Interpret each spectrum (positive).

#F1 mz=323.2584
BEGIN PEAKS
107.0852; 9999 = C8H11+
105.0695; 9843 = C8H9+
151.1103; 7831 = C10H15O+
119.0848; 5605 = C9H11+
109.1009; 5146 = C8H13+
133.1003; 3405
121.0998; 3283
107.0491; 2489 = C7H7O+
163.1111; 1997 = C11H15O+
135.1159; 1631 = C10H15+
117.0691; 1575 = C9H9+
131.0843; 1510 = C10H11+
111.0784; 1087
129.0676; 1068
121.0648; 986 = C8H9O+
109.0648; 969 = C7H9O+
179.1413; 915
143.0848; 828 = C11H11+
END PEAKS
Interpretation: C20H35O3+; most likely C20H34O3 as [M+H]+. No structure assigned. (p = 0.89). RT = 842 s

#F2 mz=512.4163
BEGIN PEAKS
133.0853; 9999
107.0868; 1697
111.0428; 1643 = C6H7O2+
109.0999; 1487 = C8H13+
125.0612; 1046
147.1157; 987 = C11H15+
155.1046; 912
127.0759; 889
198.1297; 845
243.1426; 826
160.1130; 809
212.0619; 792
148.1198; 787
111.1181; 752
114.0536; 746
142.9607; 718
117.0936; 716
173.1049; 712
END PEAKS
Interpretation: Ion formula probably C26H58NO8+. (p = 0.63). RT = 800 s.
Structure candidates for C26H54O8 [M+NH4]+, most likely first: 38% Dodecylheptaglycol, CCCCCCCCCCCCOCCOCCOCCOCCOCCOCCOCCO; 62% something else

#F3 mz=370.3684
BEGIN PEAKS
311.2935; 9999 = C20H39O2+
121.0996; 1929
139.1097; 1000
106.0507; 882
187.0762; 779
104.1068; 688 = C5H14NO+
133.0646; 645
135.1142; 631
109.0614; 624
225.1116; 610
134.1042; 536
105.0670; 474
107.0848; 371
150.1334; 339
END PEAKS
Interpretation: Ion formula probably C23H48NO2+. (p = 0.86). RT = 803 s

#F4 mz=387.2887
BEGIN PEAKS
107.0861; 9999 = C8H11+
105.0696; 6767 = C8H9+
119.0849; 6323 = C9H11+
121.1008; 4587
145.1040; 3164
133.1006; 3056
109.1011; 2624 = C8H13+
147.1180; 2411
129.0710; 2033
111.0776; 1853
135.1183; 1775
209.1297; 1584
183.0787; 1418
265.0829; 1330
169.1014; 1278 = C13H13+
155.0874; 1251
111.0926; 835
157.0958; 780
END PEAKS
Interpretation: Ion formula probably C25H39O3+. (p = 0.64). RT = 805 s

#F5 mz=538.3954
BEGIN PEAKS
109.1010; 9999 = C8H13+
341.3032; 5922 = C21H41O3+
111.1170; 4094 = C8H15+
123.1177; 3413
137.1319; 2372 = C10H17+
107.0848; 2076 = C8H11+
127.0380; 1787 = C6H7O3+
115.0751; 1543 = C6H11O2+
285.2807; 1451
120.0524; 1407
165.1259; 1338 = C11H17O+
538.3969; 1188 = precursor
345.2997; 1091 = C20H41O4+
267.2692; 1013
121.0994; 936
114.1277; 901
131.0821; 880
103.0768; 871
END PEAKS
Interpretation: A weak lead: MGMG 18:0, C27H52O9, [M+NH4]+. (p = 0.58). RT = 859 s

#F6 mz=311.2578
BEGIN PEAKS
105.0697; 9999 = C8H9+
107.0854; 8158 = C8H11+
109.1014; 4960 = C8H13+
119.0845; 4296 = C9H11+
105.0518; 3808
149.1311; 3210 = C11H17+
124.9897; 3110
131.0827; 2866
112.9883; 2815
149.0971; 2802
121.0643; 2783 = C8H9O+
129.0704; 2302 = C10H9+
121.1034; 2151
125.0950; 2096 = C8H13O+
165.1255; 1965
153.1261; 1399 = C10H17O+
163.1152; 1138
122.9748; 1070
END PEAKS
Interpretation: C19H35O3+; most likely C19H34O3 as [M+H]+. No structure assigned. (p = 0.90). RT = 852 s.
Structure candidates for C19H34O3 [M+H]+, most likely first: 25% S-Methoprene, COC(C)(C)CCCC(C)CC=CC(C)=CC(=O)OC(C)C; 75% something else

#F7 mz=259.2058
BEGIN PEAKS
119.0846; 9999 = C9H11+
105.0696; 9584 = C8H9+
133.1011; 4973
145.1015; 4426 = C11H13+
161.1327; 4165 = C12H17+
117.0700; 2624 = C9H9+
131.0860; 2597 = C10H11+
156.0929; 2096 = C12H12+•
111.0793; 1698 = C7H11O+
109.0644; 1688 = C7H9O+
109.1012; 1572 = C8H13+
141.0693; 1457 = C11H9+
129.0700; 1387 = C10H9+
107.0849; 1324 = C8H11+
130.0779; 1285 = C10H10+•
115.0533; 1260 = C9H7+
144.0923; 1196 = C11H12+•
147.1174; 1195
END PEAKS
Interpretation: The ion is C18H27O+. Class: Prenol lipids. A better scan would help confirm this. (p = 0.97). RT = 829 s

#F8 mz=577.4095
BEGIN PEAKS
397.3447; 9999 = C28H45O+
121.0999; 1608
107.0492; 1476 = C7H7O+
163.1461; 732
109.1002; 613 = C8H13+
145.1012; 604 = C11H13+
157.1003; 586 = C12H13+
107.0848; 469 = C8H11+
229.1598; 428
125.1318; 369
243.1693; 360
147.1157; 313
379.3311; 303
END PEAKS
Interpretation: C34H57O7+; most likely C34H56O7 as [M+H]+. No structure assigned. (p = 0.84). RT = 876 s

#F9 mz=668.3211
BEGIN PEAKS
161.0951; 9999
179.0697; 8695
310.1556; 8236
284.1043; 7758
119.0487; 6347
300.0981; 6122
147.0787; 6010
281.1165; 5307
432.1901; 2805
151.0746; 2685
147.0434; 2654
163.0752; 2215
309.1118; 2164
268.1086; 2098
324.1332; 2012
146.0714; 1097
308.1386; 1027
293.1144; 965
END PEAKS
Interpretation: Not annotated. RT = 858 s

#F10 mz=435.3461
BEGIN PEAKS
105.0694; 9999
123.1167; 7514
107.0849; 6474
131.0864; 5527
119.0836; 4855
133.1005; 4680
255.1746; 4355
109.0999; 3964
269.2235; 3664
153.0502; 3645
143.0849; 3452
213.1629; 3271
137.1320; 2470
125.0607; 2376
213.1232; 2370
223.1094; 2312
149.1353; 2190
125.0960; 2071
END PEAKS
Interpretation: The ion is C27H47O4+. RT = 838 s

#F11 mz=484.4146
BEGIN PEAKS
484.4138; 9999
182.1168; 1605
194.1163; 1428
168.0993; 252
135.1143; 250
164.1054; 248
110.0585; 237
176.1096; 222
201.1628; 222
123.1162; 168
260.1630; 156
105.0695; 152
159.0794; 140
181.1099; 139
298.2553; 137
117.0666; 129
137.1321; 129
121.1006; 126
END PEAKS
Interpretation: Ranked ion formulas (unconfirmed): C32H54NO2+ (61% of fragment height). Fragments with one fitting formula: 137.1321 C10H17+, 123.1162 C9H15+, 105.0695 C8H9+. RT = 811 s

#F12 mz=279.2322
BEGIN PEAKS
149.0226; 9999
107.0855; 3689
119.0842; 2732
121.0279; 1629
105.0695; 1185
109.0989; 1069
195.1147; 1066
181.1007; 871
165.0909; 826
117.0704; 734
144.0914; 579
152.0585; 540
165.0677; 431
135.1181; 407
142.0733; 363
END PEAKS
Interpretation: C18H31O2+; most likely C18H30O2 as [M+H]+. No structure assigned. Much of the strong signal is not assigned to this ion. RT = 854 s

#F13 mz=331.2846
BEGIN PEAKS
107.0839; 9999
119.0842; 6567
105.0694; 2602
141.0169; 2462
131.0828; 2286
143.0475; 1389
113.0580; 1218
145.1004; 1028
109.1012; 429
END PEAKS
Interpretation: Ion formula probably C19H39O4+. This spectrum alone may not be enough to confirm it. Much of the strong signal is not assigned to this ion. RT = 876 s

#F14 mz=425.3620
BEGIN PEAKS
205.1595; 9999
109.0652; 9716 = C7H9O+
121.1007; 6938
119.0841; 5986 = C9H11+
109.1010; 5366 = C8H13+
107.0848; 5097 = C8H11+
145.1006; 4531 = C11H13+
149.1321; 4226 = C11H17+
133.1005; 3989
171.1148; 3501
127.0743; 3130 = C7H11O2+
147.1156; 2917 = C11H15+
175.1089; 2912
233.1501; 2654
131.0852; 2585 = C10H11+
159.1174; 2481
206.1111; 1937
309.2623; 1880
END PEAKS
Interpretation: Ion formula probably C26H49O4+. (p = 0.58). RT = 804 s

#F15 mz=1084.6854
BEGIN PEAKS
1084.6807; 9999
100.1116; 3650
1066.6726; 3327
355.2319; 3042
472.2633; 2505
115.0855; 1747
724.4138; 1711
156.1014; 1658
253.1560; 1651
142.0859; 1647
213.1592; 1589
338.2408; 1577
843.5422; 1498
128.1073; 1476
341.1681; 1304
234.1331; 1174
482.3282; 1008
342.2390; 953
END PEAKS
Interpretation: Losses from the precursor: H2O to 1066.6726. Fragments with one fitting formula: 142.0859 C7H12NO2+, 128.1073 C7H14NO+, 115.0855 C5H11N2O+, 100.1116 C6H14N+. RT = 864 s

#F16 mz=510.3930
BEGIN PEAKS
104.1065; 9999 = C5H14NO+
184.0726; 2270 = C5H15NO4P+
124.9995; 1534 = C2H6O4P+
166.0621; 403 = C5H13NO3P+
END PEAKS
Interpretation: Probably LPC O-18:0, C26H56NO6P, as [M+H]+. (p = 0.76). RT = 822 s

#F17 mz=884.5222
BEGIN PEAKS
173.1528; 9999 = C10H21O2+
229.1421; 2478 = C12H21O4+
111.0434; 1959 = C6H7O2+
375.2003; 1088 = C18H31O8+
489.2681; 964 = C24H41O10+
261.1314; 879 = C12H21O6+
147.0650; 580 = C6H11O4+
279.1432; 565 = C12H23O7+
603.3345; 561 = C30H51O12+
129.0541; 515 = C6H9O3+
165.0763; 462
357.1890; 416 = C18H29O7+
393.2112; 339
END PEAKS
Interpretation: Tentatively CCC(C)C(O)C(=O)OC(C(=O)OC(C(=O)OCC(O)C(O)C(O)C(O)COC(=O)C(OC(=O)C(OC(=O)C(O)C(C)CC)C(C)CC)C(C)CC)C(C)CC)C(C)CC or a related isomer (C42H74O18, [M+NH4]+). Class: Peptidomimetics. (p = 0.52). RT = 826 s.
Structure candidates for C42H74O18 [M+NH4]+, most likely first: 15% CCC(C)C(O)C(=O)OC(C(=O)OC(C(=O)OCC(O)C(O)C(O)C(O)COC(=O)C(OC(=O)C(OC(=O)C(O)C(C)CC)C(C)CC)C(C)CC)C(C)CC)C(C)CC; 5% CCC(C)C(O)C(=O)OC(C(=O)OC(C(=O)OC(C(=O)OC(C(=O)OC(C(=O)OCC(O)C(O)C(O)C(O)CO)C(C)CC)C(C)CC)C(C)CC)C(C)CC)C(C)CC (in silico); 80% something else

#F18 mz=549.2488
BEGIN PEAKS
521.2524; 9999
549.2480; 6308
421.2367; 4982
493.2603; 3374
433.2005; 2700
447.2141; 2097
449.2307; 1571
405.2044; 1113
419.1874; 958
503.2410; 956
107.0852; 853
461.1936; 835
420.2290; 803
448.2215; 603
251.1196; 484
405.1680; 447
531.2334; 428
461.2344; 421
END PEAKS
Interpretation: Ranked ion formulas (unconfirmed): C33H33N4O4+ (91% of fragment height). Losses from the precursor: CO to 521.2524. Fragments with one fitting formula: 107.0852 C8H11+. RT = 815 s

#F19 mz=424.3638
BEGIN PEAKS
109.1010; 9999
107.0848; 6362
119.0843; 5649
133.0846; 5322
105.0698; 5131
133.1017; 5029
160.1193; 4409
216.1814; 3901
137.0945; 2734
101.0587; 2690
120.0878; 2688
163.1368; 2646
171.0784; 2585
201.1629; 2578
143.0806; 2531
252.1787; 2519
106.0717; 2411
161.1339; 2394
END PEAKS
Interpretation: Fragments with one fitting formula: 143.0806 C6H11N2O2+, 119.0843 C9H11+, 109.1010 C8H13+, 107.0848 C8H11+, 105.0698 C8H9+. RT = 802 s

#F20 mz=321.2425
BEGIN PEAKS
105.0699; 9999 = C8H9+
107.0487; 9325 = C7H7O+
107.0850; 4824 = C8H11+
131.0861; 4772
119.0841; 4296
109.0633; 2729
133.1003; 2583
117.0696; 2016 = C9H9+
145.0990; 1915
137.0947; 1528 = C9H13O+
121.0645; 1120 = C8H9O+
147.1158; 936 = C11H15+
157.0993; 804
121.1011; 770
111.0788; 744
278.0935; 708
123.1126; 707
145.0661; 676
END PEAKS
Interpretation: C20H33O3+; most likely C20H32O3 as [M+H]+. No structure assigned. (p = 0.76). RT = 805 s

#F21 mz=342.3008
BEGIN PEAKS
104.0696; 9999 = C4H10NO2+
110.1040; 3376
145.1016; 2510 = C11H13+
109.0630; 2439
119.0864; 2279
105.0695; 1681 = C8H9+
107.0848; 1678 = C8H11+
109.1010; 1492 = C8H13+
133.1045; 1193
186.1293; 1058
216.1062; 844
129.0672; 773
108.0852; 671
228.1778; 525
173.0868; 438
146.1020; 392
283.2656; 366
END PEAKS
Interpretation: C20H40NO3+; most likely C20H39NO3 as [M+H]+. No structure assigned. (p = 0.72). RT = 824 s

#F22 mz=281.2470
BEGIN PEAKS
105.0695; 9999 = C8H9+
107.0848; 7699 = C8H11+
119.0841; 3281
133.1006; 2275
121.1011; 2186
109.1012; 1509 = C8H13+
127.0436; 1494
109.0651; 1477 = C7H9O+
182.1069; 1257
146.1071; 834
161.1252; 825
119.0500; 809
159.0779; 591
144.0914; 399
109.0313; 392
END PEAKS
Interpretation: C18H33O2+; most likely C18H32O2 as [M+H]+. No structure assigned. (p = 0.71). RT = 870 s

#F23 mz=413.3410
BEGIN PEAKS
107.0851; 9999 = C8H11+
105.0695; 9550 = C8H9+
133.1005; 7778
119.0844; 7109 = C9H11+
161.1320; 6479 = C12H17+
161.0954; 6078 = C11H13O+
175.1111; 4970 = C12H15O+
135.1151; 4453
143.0853; 4216 = C11H11+
109.1008; 4167 = C8H13+
121.1000; 3835
123.1162; 3293 = C9H15+
149.0944; 3257
147.1163; 3147 = C11H15+
145.1004; 2971 = C11H13+
157.1005; 2646 = C12H13+
121.0641; 2423 = C8H9O+
163.1105; 2423 = C11H15O+
END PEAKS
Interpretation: C28H45O2+; most likely C28H44O2 as [M+H]+. No structure assigned. (p = 0.79). RT = 866 s

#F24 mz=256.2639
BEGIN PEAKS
102.0908; 9999 = C5H12NO+
128.1071; 1911 = C7H14NO+
116.1106; 1162
180.0507; 1132
167.0816; 1120
154.0644; 798
226.0836; 721
109.0975; 716
127.0561; 646
212.2409; 544
184.0483; 323
END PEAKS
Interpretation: C16H34NO+; most likely C16H33NO as [M+H]+. No structure assigned. (p = 0.72). RT = 842 s

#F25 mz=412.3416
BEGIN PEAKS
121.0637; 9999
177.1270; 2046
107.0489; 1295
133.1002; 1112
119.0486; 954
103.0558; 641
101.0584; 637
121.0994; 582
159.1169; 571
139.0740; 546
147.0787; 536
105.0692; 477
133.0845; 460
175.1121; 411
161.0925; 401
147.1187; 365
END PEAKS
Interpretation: Ranked ion formulas (unconfirmed): C24H46NO4+ (71% of fragment height). Under C24H46NO4+: main product ions: 177.1270 C12H17O+, 175.1121 C12H15O+, 159.1169 C12H15+, 139.0740 C8H11O2+, 121.0637 C8H9O+, 119.0486 C8H7O+, 107.0489 C7H7O+, 105.0692 C8H9+, 101.0584 C5H9O2+. RT = 841 s

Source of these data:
Organism: Oldenlandia diffusa
Acquired on: 6545 Q-TOF LC/MS
Study design: Herbal medicine extract of Oldenlandia diffusa (BHSSC) was prepared with 50% ethanol and profiled by LC-Q-TOF in positive ion mode. Five replicate data-dependent acquisition runs are provided with no comparison groups.
Preparation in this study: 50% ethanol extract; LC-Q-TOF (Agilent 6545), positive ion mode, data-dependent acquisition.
Run details: extract: 50% ethanol; material: herbal medicine (traditional Chinese medicine) extract
Dataset: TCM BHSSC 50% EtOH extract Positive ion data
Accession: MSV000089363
